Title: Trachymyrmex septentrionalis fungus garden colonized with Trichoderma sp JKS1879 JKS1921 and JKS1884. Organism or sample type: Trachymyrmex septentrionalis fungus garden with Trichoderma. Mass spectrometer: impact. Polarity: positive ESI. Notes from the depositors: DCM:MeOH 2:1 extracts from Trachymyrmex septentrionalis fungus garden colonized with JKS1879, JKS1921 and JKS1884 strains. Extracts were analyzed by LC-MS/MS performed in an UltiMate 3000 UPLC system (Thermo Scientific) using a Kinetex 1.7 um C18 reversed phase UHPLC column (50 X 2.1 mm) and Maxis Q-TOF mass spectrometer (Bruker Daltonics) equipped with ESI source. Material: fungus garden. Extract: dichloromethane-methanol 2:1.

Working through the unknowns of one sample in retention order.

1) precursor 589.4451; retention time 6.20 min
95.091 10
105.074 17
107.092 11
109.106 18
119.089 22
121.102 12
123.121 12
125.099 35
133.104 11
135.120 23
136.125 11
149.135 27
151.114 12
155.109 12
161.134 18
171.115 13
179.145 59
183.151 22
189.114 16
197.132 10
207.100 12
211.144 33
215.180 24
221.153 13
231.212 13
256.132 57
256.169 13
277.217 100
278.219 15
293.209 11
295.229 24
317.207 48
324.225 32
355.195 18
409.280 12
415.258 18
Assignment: Ion formula C36H61O6+; adduct and structure open.

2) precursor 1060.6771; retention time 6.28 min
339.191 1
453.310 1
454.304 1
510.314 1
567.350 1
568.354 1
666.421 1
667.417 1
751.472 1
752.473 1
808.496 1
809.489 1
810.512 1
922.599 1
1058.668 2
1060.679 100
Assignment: Ion C50H91N11NaO12+, likely [M+Na]+ of C50H91N11O12; structure open. Class: Polypeptides. Another ion of the same compound would help confirm this.

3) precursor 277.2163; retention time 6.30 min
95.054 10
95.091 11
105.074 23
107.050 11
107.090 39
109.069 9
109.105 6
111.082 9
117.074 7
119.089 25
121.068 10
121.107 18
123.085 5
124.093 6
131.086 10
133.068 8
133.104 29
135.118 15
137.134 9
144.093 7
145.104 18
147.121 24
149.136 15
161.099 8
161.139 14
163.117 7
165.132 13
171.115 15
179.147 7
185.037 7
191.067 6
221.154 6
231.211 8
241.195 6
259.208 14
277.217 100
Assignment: Ion formula C18H29O2+; adduct and structure open. This scan alone may not settle the call. Much of the strong signal is not assigned to this ion.

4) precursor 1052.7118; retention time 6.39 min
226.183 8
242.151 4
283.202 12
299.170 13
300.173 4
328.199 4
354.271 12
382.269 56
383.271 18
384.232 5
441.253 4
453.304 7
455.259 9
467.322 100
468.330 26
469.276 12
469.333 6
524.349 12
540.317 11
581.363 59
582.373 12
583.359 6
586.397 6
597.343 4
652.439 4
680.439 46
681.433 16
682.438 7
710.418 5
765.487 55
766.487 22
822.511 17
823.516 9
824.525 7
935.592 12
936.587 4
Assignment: Tentatively CCCCCCCC(=O)NC(C)(CC)C(=O)NCC(=O)NC(C(=O)NC(C)(C)C(=O)NCC(=O)NCC(=O)NC(C(=O)NC(C)(C)C(=O)NCC(=O)NC(C(=O)NC(CO)CC(C)C)C(C)CC)C(C)C)C(C)C or a related isomer (C51H93N11O12, [M+H]+). Class: Polypeptides.
Ranked candidates for C51H93N11O12 [M+H]+: CCCCCCCC(=O)NC(C)(CC)C(=O)NCC(=O)NC(C(=O)NC(C)(C)C(=O)NCC(=O)NCC(=O)NC(C(=O)NC(C)(C)C(=O)NCC(=O)NC(C(=O)NC(CO)CC(C)C)C(C)CC)C(C)C)C(C)C, p=0.31 | Hypocrin NPDG G, CCCCCCCC(=O)NC(C)(C)C(=O)NCC(=O)NC(CC(C)C)C(=O)NC(C)(C)C(=O)NCC(=O)NCC(=O)NC(C(=O)NC(C)(C)C(=O)NCC(=O)NC(C(=O)NC(CO)CC(C)C)C(C)CC)C(C)C, p=0.04 | none of these, p=0.65
Peak assignments: 226.183: C13H24NO2+ | 242.151: C11H20N3O3+ | 354.271: C14H36N5O5+

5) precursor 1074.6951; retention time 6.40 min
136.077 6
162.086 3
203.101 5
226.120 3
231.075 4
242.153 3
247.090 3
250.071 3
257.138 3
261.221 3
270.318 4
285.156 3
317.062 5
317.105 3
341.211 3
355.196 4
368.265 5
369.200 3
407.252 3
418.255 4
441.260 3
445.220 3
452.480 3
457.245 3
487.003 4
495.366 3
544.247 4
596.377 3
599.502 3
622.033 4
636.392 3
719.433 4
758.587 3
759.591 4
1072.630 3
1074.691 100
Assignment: Tentatively CCCCCCCC(=O)NC(C)(CC)C(=O)NCC(=O)NC(C(=O)NC(C)(C)C(=O)NCC(=O)NCC(=O)NC(C(=O)NC(C)(C)C(=O)NCC(=O)NC(C(=O)NC(CO)CC(C)C)C(C)CC)C(C)C)C(C)C or a related isomer (C51H93N11O12, [M+Na]+). Another ion of the same compound would help confirm this.
Peak assignments: 136.077: C8H10NO+ | 270.318: C18H40N+ | 1074.691: C51H93N11NaO12+ precursor

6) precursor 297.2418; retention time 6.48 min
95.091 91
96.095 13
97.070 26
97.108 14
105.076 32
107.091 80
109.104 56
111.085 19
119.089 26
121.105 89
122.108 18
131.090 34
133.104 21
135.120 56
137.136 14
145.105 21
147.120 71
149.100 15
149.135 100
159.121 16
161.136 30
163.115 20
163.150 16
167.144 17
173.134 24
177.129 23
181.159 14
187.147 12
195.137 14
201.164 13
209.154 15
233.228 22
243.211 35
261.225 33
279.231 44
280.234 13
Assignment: Mass differences fit 3 H2O to 243.211, CH2O2 + H2O to 233.228. No formula scored well. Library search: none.

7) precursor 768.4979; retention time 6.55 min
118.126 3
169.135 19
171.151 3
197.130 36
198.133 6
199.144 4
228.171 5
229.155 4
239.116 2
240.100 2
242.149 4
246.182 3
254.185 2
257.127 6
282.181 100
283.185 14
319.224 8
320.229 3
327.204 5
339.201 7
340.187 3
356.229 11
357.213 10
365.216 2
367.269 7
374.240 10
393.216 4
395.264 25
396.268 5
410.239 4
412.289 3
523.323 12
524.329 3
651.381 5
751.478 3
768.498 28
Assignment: Tentative composition C36H66N9O9+.
Peak assignments: 169.135: C9H17N2O+ | 197.130: C10H17N2O2+ | 228.171: C11H22N3O2+ | 651.381: C30H51N8O8+ | 768.498: C36H66N9O9+ precursor

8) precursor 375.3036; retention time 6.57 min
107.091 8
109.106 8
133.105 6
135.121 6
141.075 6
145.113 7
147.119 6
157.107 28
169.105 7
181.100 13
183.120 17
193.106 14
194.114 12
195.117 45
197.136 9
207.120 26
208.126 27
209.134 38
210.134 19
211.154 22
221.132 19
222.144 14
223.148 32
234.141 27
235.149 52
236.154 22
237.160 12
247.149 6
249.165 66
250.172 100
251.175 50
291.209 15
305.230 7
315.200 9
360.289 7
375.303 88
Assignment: Tentative composition C28H39+. Another ion of the same compound would help confirm this.
Peak assignments: 195.117: C15H15+ | 208.126: C16H16+• | 209.134: C16H17+ | 221.132: C17H17+ | 234.141: C18H18+• | 235.149: C18H19+ | 247.149: C19H19+ | 249.165: C19H21+ | 250.172: C19H22+• | 305.230: C23H29+ | 375.303: C28H39+ precursor

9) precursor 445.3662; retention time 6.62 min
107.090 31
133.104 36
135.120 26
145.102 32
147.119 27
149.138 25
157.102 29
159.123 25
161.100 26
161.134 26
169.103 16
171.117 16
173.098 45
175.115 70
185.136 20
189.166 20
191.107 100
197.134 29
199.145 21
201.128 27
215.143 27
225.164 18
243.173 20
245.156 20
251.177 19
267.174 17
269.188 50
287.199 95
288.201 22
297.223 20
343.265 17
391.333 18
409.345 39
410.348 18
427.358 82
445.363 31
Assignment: Mass differences fit H2O to 427.358. Small ions: 169.103 C13H13+, 161.134 C12H17+, 157.102 C12H13+, 145.102 C11H13+. Candidate ion formulas, none certain: C24H49N2O5+, score 0.15. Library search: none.

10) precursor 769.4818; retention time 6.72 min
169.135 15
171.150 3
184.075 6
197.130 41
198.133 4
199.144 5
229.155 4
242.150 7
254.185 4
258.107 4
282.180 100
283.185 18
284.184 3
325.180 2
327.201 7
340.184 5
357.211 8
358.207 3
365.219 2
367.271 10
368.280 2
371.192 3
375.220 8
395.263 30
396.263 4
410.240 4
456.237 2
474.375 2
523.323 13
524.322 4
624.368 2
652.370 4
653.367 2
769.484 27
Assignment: Tentative composition C36H65N8O10+.
Peak assignments: 169.135: C9H17N2O+ | 197.130: C10H17N2O2+ | 258.107: C5H16N5O7+ | 652.370: C30H50N7O9+ | 769.484: C36H65N8O10+ precursor

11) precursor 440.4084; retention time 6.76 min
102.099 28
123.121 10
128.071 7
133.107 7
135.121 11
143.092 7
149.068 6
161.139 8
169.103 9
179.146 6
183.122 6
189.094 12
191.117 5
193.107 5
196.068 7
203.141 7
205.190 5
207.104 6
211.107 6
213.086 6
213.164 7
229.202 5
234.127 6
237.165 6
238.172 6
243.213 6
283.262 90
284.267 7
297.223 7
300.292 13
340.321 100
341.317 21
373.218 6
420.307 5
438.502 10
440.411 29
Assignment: Ion formula C27H54NO3+; adduct and structure open. This scan alone may not settle the call.

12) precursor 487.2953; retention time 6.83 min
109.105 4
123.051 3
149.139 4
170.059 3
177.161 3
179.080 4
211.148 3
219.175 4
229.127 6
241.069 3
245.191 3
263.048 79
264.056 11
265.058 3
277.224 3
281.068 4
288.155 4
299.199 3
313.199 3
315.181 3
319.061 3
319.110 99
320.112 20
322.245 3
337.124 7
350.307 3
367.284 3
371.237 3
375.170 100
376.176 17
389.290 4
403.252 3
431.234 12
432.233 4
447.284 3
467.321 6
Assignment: Tentative composition C29H44O4P+.
Peak assignments: 263.048: C13H12O4P+ | 264.056: C13H13O4P+• | 319.110: C17H20O4P+ | 431.234: C25H36O4P+

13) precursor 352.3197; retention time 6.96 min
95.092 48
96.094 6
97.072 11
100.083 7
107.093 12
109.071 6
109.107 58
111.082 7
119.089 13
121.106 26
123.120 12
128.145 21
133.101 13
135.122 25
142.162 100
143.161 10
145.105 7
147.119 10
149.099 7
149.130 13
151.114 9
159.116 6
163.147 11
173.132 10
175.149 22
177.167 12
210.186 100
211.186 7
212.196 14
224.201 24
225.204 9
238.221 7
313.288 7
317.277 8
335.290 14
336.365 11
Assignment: Small ions: 147.119 C11H15+, 128.145 C8H18N+, 111.082 C7H11O+. No formula scored well. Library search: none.

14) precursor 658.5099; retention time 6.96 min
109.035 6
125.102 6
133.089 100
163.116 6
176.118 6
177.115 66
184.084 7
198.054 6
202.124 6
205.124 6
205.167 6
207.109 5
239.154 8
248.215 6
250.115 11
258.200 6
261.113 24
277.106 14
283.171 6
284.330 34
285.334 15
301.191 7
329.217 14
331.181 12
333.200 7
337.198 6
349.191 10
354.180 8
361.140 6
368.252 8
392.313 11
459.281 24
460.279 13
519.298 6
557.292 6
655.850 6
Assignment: Tentative composition C33H72NO11+.
Peak assignments: 177.115: C11H15NO+• | 184.084: C5H14NO6+ | 202.124: C13H16NO+ | 205.124: C13H17O2+ | 261.113: C15H17O4+ | 283.171: C19H23O2+ | 354.180: C14H28NO9+ | 459.281: C20H43O11+ | 460.279: C19H42NO11+

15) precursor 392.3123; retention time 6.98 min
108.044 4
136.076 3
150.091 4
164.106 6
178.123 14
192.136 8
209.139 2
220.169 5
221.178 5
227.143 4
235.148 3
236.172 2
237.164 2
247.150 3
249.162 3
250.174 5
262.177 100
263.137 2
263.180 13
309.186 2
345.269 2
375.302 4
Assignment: Candidate ion formulas, none certain: C19H42N3O5+, score 0.12. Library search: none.

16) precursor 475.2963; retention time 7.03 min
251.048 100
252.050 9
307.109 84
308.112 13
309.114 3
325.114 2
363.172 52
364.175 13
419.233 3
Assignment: Ion C28H44O4P+, likely [M+H]+ of C28H43O4P; structure open. Class: Organic phosphoric acids and derivatives.
Ranked candidates for C28H43O4P [M+H]+: bis(2,4-ditert-butylphenyl) hydrogen phosphate, CC(C)(C)c1ccc(OP(=O)(O)Oc2ccc(C(C)(C)C)cc2C(C)(C)C)c(C(C)(C)C)c1, p=0.30 | bis(2,6-ditert-butylphenyl) hydrogen phosphate, CC(C)(C)c1cccc(C(C)(C)C)c1OP(=O)(O)Oc1c(C(C)(C)C)cccc1C(C)(C)C, p=0.07 | CC(C)(C)CC(C)(C)c1ccc(OP(=O)(O)Oc2ccc(C(C)(C)CC(C)(C)C)cc2)cc1, p=0.04 | bis(3,5-ditert-butylphenyl) hydrogen phosphate, CC(C)(C)c1cc(OP(=O)(O)Oc2cc(C(C)(C)C)cc(C(C)(C)C)c2)cc(C(C)(C)C)c1, p=0.03 | none of these, p=0.56
Peak assignments: 251.048: C12H12O4P+ | 307.109: C16H20O4P+ | 363.172: C20H28O4P+
